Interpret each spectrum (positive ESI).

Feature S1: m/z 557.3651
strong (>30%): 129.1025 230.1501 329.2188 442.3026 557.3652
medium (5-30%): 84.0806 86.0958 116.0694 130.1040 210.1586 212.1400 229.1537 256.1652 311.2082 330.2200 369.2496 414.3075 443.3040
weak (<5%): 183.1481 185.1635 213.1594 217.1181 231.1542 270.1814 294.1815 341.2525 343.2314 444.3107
[M+H]+ of C26H48N6O7; a weak lead is CCC(C)C(NC(=O)C(NC(=O)C(CCCCN)NC(=O)C(N)C(C)O)C(C)C)C(=O)N1CCCC1C(=O)O or something close to it. RT 2.1 min.
Structure candidates for C26H48N6O7 [M+H]+, most likely first: CCC(C)C(NC(=O)C(NC(=O)C(CCCCN)NC(=O)C(N)C(C)O)C(C)C)C(=O)N1CCCC1C(=O)O (16%); none of these (84%)
Peaks: m/z 84.0806 C5H10N+; m/z 86.0958 C5H12N+; m/z 116.0694 C5H10NO2+; m/z 129.1025 C6H13N2O+; m/z 183.1481 C10H19N2O+; m/z 185.1635 C10H21N2O+; m/z 210.1586 C11H20N3O+; m/z 229.1537 C11H21N2O3+; m/z 230.1501 C10H20N3O3+; m/z 256.1652 C12H22N3O3+; m/z 294.1815 C15H24N3O3+; m/z 341.2525 C17H33N4O3+; m/z 369.2496 C18H33N4O4+; m/z 442.3026 C21H40N5O5+; m/z 557.3652 C26H49N6O7+ (precursor)

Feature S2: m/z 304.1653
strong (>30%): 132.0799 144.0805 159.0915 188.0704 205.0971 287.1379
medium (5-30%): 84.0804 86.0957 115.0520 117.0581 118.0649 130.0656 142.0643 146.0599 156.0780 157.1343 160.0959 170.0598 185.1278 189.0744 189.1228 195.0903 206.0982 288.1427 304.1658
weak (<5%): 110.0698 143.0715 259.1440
[M+H]+ of C16H21N3O3; a weak lead is tryptophylvaline, CC(C)C(NC(=O)C(N)Cc1c[nH]c2ccccc12)C(=O)O or something close to it. Class: Carboxylic acids and derivatives. RT 2.1 min.
Structure candidates for C16H21N3O3 [M+H]+, most likely first: tryptophylvaline, CC(C)C(NC(=O)C(N)Cc1c[nH]c2ccccc12)C(=O)O (56%); Val-trp, CC(C)C(N)C(=O)NC(Cc1c[nH]c2ccccc12)C(=O)O (11%); none of these (33%)
Peaks: m/z 84.0804 C5H10N+; m/z 86.0957 C5H12N+; m/z 110.0698 C5H8N3+; m/z 118.0649 C8H8N+; m/z 130.0656 C9H8N+; m/z 132.0799 C9H10N+; m/z 142.0643 C10H8N+; m/z 144.0805 C10H10N+; m/z 146.0599 C9H8NO+; m/z 157.1343 C8H17N2O+; m/z 159.0915 C10H11N2+; m/z 170.0598 C11H8NO+; m/z 185.1278 C9H17N2O2+; m/z 188.0704 C11H10NO2+; m/z 189.1228 C8H17N2O3+; m/z 195.0903 C13H11N2+; m/z 205.0971 C11H13N2O2+ (loss of C5H9NO); m/z 259.1440 C15H19N2O2+ (loss of CH3NO); m/z 287.1379 C16H19N2O3+ (loss of NH3); m/z 304.1658 C16H22N3O3+ (precursor)

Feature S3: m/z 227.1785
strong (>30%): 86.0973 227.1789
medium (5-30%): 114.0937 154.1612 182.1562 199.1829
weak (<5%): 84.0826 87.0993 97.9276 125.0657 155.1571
Mass differences fit CO to 199.1829, CH3NO to 182.1562. RT 2.8 min.

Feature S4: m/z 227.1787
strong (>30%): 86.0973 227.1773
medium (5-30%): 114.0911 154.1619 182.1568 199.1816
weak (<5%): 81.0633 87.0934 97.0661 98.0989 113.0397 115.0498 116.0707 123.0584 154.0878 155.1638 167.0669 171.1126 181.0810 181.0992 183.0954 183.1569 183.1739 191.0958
Mass differences fit CH3NO to 182.1568. RT 2.8 min.

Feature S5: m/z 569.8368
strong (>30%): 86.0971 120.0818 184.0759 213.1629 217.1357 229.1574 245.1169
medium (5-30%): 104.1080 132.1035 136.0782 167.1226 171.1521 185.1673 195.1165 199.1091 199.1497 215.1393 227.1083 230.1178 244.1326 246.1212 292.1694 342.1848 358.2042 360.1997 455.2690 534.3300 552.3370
Fragments with one fitting formula: 86.0971 C5H12N+. RT 2.8 min.

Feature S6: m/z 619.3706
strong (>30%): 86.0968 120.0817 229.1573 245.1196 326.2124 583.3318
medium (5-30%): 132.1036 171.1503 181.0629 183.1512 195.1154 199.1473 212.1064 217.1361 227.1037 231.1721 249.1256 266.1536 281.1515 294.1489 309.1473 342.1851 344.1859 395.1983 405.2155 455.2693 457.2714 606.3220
Fragments with one fitting formula: 86.0968 C5H12N+. Commonly read as 86.0968 (leucine or isoleucine immonium), though other structures fit. RT 2.9 min.

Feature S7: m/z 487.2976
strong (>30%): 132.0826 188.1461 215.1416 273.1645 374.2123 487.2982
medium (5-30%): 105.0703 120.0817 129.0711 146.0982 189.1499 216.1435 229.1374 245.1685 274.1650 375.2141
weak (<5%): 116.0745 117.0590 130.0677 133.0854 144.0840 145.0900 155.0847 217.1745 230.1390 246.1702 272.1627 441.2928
Tentative formulas, best first: C28H43N2O3S+ (score 0.54, explains 87%). The first would be C28H42N2O3S as [M+H]+. Assuming C28H43N2O3S+: main product ions: 374.2123 C22H32NO2S+, 272.1627 C17H22NO2+, 245.1685 C12H25N2OS+, 229.1374 C11H21N2OS+, 215.1416 C15H19O+, 188.1461 C10H22NS+, 146.0982 C7H16NS+, 132.0826 C6H14NS+, 105.0703 C8H9+. RT 2.9 min.

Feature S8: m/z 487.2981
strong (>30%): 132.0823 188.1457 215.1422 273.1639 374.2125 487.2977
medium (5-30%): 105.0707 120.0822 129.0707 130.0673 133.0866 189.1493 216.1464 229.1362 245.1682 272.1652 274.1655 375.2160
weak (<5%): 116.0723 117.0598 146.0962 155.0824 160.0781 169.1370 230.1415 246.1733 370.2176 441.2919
Tentative formulas, best first: C28H43N2O3S+ (score 0.63, explains 85%). The first would be C28H42N2O3S as [M+H]+. Assuming C28H43N2O3S+: fragment formulas: 441.2919 C27H41N2OS+, 374.2125 C22H32NO2S+, 370.2176 C23H32NOS+, 273.1639 C13H25N2O2S+, 245.1682 C12H25N2OS+, 229.1362 C11H21N2OS+, 215.1422 C15H19O+, 188.1457 C10H22NS+, 146.0962 C10H12N+, 130.0673 C6H12NS+, 129.0707 C10H9+, 105.0707 C8H9+. RT 2.9 min.

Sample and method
MS platform: maXis
Study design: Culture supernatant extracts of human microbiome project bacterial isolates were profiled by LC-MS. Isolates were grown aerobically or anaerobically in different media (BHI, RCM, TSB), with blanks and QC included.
Run type: blank
Method: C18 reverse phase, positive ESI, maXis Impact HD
Project: HMP cultures full set
